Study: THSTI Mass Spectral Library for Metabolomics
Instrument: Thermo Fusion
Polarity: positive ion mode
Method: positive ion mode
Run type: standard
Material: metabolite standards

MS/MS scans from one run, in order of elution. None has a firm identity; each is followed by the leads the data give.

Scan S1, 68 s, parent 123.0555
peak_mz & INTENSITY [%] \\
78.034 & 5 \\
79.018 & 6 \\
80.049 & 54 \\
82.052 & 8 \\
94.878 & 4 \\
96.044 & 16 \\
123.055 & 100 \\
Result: Neutral losses: HCN to 96.044, HNCO to 80.049. [M+H]+ of C6H6N2O, probably Nicotinamide, NC(=O)c1cccnc1. Likely class: Pyridines and derivatives.
Structure candidates for C6H6N2O [M+H]+, most likely first: Nicotinamide, NC(=O)c1cccnc1, p=0.87; none of these, p=0.13

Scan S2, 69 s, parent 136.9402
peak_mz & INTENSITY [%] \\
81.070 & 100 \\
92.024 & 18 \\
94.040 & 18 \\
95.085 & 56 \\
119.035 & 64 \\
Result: No confident formula. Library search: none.

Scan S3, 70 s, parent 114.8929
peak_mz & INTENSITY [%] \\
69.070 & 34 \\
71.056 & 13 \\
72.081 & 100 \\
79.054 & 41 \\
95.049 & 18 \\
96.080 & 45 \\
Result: No confident formula. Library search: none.
